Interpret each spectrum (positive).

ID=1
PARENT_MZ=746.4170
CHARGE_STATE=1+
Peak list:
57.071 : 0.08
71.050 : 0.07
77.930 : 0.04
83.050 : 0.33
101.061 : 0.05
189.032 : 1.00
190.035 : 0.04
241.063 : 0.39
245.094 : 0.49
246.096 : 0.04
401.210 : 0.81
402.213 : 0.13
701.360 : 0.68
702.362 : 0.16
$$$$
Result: Neutral losses: C2H7N to 701.360. Fragments with one fitting formula: 57.071 C4H9+. Observed at 278 s.

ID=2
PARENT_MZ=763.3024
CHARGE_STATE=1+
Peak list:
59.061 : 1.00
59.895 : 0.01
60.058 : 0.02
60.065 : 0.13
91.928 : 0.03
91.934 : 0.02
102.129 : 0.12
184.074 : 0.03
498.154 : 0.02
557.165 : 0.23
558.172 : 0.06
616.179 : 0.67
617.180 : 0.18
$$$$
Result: Fragments with one fitting formula: 102.129 C6H16N+, 59.061 C2H7N2+. Observed at 275 s.

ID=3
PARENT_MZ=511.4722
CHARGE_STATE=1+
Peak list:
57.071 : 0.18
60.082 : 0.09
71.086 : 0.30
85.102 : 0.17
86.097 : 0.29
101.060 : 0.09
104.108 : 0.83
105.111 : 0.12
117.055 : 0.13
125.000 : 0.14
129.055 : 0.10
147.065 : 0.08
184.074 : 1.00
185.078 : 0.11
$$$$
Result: Fragments with one fitting formula: 117.055 C5H9O3+, 104.108 C5H14NO+, 86.097 C5H12N+, 85.102 C6H13+, 71.086 C5H11+, 60.082 C3H10N+, 57.071 C4H9+. Observed at 275 s.

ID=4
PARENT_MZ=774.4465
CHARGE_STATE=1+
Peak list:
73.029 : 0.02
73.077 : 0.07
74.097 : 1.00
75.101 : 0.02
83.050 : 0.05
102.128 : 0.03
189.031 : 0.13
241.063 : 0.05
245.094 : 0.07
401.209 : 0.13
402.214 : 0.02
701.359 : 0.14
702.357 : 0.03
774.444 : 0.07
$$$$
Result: Fragments with one fitting formula: 74.097 C4H12N+, 73.077 C3H9N2+. Observed at 278 s.

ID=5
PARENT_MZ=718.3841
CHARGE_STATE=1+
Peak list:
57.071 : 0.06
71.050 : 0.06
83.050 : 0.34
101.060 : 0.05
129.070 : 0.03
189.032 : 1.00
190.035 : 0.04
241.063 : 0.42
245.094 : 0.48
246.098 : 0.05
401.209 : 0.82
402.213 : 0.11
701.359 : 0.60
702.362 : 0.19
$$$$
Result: Likely formula C35H58O10P2 ([M+NH4]+, ion C35H62NO10P2+). Observed at 277 s.
Chance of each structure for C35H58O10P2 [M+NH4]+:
COP(=O)(OCC(CO)(CO)COP(=O)(OC)Oc1ccc(C(C)(C)C)cc1C(C)(C)C)Oc1ccc(C(C)(C)C)cc1C(C)(C)C (in silico) (0.13)
not listed (0.87)

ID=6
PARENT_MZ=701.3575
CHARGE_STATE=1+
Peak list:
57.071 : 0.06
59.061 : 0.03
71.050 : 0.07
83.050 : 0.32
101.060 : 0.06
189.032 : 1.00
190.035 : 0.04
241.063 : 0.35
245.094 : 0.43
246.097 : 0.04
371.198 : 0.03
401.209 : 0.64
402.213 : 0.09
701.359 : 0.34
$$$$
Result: Best ion formula, uncertain: C35H59O10P2+. Observed at 275 s.
Chance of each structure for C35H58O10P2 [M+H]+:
COP(=O)(OCC(CO)(CO)COP(=O)(OC)Oc1ccc(C(C)(C)C)cc1C(C)(C)C)Oc1ccc(C(C)(C)C)cc1C(C)(C)C (in silico) (0.14)
not listed (0.86)

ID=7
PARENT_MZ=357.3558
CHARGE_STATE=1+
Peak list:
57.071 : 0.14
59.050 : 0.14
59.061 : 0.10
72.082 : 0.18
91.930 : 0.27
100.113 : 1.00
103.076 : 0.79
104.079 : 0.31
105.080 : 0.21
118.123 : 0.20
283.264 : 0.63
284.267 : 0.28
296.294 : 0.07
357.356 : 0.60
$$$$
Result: Fragments with one fitting formula: 118.123 C6H16NO+, 100.113 C6H14N+, 72.082 C4H10N+, 59.061 C2H7N2+, 59.050 C3H7O+, 57.071 C4H9+. Observed at 276 s.

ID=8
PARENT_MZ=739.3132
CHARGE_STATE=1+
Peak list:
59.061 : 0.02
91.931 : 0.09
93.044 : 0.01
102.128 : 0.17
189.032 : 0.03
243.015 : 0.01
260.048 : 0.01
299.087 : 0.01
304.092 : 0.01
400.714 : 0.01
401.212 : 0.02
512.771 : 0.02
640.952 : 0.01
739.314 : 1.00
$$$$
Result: Best ion formula, uncertain: C35H58KO10P2+. Another ion of the same compound would help confirm this. Observed at 277 s.

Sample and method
Species: Homo sapiens
MS platform: Q-Exactive
Study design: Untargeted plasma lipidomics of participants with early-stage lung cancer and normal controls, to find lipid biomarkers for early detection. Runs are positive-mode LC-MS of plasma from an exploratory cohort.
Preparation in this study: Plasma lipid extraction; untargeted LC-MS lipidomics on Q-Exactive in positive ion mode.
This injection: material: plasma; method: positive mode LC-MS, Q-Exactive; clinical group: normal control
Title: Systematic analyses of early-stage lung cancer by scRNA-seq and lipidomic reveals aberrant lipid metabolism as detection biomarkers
